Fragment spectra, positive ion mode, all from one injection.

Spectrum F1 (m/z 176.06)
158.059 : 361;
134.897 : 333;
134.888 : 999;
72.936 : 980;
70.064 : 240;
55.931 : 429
Likely inorganic or metal-containing ion. This scan alone may not settle the call. Estimated probability 0.78. Elutes at 4.2 min.

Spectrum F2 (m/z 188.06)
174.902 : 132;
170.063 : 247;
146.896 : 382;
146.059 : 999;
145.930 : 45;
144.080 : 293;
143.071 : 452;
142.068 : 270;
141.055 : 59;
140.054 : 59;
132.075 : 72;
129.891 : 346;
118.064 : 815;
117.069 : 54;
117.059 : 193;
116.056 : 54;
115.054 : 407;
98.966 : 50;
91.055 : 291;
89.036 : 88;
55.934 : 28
Likely inorganic or metal-containing ion. This scan alone may not settle the call. Estimated probability 0.78. Elutes at 4.2 min.

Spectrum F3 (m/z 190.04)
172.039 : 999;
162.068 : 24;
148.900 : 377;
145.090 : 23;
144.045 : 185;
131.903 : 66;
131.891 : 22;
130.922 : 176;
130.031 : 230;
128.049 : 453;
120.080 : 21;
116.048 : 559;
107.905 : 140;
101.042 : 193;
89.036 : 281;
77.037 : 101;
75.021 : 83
Likely inorganic or metal-containing ion. This scan alone may not settle the call. Estimated probability 0.78. Elutes at 4.2 min.

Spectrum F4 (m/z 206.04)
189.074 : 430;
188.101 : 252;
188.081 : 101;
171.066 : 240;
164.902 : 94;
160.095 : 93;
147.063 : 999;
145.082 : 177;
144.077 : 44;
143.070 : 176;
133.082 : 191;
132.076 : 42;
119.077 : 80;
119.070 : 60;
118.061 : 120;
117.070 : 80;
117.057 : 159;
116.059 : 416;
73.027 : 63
Likely siloxane background ion. This scan alone may not settle the call. Estimated probability 0.93. Elutes at 4.2 min.

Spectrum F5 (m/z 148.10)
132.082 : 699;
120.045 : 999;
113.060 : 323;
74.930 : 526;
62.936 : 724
Likely inorganic or metal-containing ion. This scan alone may not settle the call. Estimated probability 0.78. Elutes at 4.2 min.

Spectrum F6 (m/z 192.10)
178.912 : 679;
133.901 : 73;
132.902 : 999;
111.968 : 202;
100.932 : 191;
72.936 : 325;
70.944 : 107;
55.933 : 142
Likely inorganic or metal-containing ion. This scan alone may not settle the call. Estimated probability 0.78. Elutes at 4.2 min.

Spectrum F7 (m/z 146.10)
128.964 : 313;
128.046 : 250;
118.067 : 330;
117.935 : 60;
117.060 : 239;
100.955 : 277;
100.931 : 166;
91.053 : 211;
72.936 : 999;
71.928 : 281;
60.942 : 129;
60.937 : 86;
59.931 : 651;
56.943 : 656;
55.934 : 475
Likely inorganic or metal-containing ion. Estimated probability 0.80. Elutes at 4.2 min.

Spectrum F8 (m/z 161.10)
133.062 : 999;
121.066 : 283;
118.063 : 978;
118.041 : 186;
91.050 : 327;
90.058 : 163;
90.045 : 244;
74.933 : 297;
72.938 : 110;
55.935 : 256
Likely inorganic or metal-containing ion. This scan alone may not settle the call. Estimated probability 0.78. Elutes at 4.3 min.

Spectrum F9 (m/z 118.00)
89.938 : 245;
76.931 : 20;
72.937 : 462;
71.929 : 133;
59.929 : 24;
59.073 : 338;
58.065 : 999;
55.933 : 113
Likely inorganic or metal-containing ion. Estimated probability 0.80. Elutes at 4.3 min.

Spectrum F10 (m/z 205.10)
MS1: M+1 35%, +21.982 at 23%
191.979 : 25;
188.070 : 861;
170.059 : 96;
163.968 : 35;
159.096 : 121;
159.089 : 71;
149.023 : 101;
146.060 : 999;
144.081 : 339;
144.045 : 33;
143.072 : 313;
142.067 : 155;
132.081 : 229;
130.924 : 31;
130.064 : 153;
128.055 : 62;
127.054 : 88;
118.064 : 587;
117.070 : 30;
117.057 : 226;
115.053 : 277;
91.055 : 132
Likely inorganic or metal-containing ion. This scan alone may not settle the call. Estimated probability 0.78. Elutes at 4.3 min.

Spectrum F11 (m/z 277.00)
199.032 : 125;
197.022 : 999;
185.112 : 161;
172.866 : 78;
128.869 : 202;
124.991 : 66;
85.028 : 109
Likely inorganic or metal-containing ion. This scan alone may not settle the call. Estimated probability 0.78. Elutes at 4.3 min.

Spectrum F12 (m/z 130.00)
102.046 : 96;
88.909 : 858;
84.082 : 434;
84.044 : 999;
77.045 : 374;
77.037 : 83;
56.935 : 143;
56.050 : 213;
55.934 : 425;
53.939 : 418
Likely inorganic or metal-containing ion. This scan alone may not settle the call. Estimated probability 0.78. Elutes at 4.3 min.

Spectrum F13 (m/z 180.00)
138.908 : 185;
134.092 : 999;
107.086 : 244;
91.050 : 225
Likely inorganic or metal-containing ion. This scan alone may not settle the call. Estimated probability 0.78. Elutes at 4.3 min.

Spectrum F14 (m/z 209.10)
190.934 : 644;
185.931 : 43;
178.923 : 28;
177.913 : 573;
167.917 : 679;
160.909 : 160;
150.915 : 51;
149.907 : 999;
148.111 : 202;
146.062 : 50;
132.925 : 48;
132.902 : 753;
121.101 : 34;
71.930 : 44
Likely inorganic or metal-containing ion. Estimated probability 0.80. Elutes at 4.3 min.

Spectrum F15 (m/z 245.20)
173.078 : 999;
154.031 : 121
Likely inorganic or metal-containing ion. This scan alone may not settle the call. Estimated probability 0.78. Elutes at 4.3 min.

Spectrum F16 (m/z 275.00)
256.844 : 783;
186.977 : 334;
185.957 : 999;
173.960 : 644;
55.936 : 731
Likely inorganic or metal-containing ion. This scan alone may not settle the call. Estimated probability 0.78. Elutes at 4.3 min.

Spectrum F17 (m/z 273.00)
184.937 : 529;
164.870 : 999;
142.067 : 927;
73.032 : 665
Likely inorganic or metal-containing ion. This scan alone may not settle the call. Estimated probability 0.78. Elutes at 4.3 min.

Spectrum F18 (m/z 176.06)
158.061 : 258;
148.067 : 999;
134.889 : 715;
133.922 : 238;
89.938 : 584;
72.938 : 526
Likely inorganic or metal-containing ion. This scan alone may not settle the call. Estimated probability 0.78. Elutes at 4.3 min.

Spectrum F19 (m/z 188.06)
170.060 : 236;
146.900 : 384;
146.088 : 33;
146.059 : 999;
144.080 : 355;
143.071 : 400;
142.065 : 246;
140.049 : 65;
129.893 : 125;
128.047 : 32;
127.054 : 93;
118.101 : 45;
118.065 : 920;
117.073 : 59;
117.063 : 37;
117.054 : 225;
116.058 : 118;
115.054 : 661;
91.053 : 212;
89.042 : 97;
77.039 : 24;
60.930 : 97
Likely inorganic or metal-containing ion. This scan alone may not settle the call. Estimated probability 0.78. Elutes at 4.3 min.

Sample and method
Source: Mus musculus
Instrument: ABI Sciex 5600 TripleTOF
Treatment: none (chow diet)
Material: serum
Genotype: Ahr knockout (Ahr-/-)
Sample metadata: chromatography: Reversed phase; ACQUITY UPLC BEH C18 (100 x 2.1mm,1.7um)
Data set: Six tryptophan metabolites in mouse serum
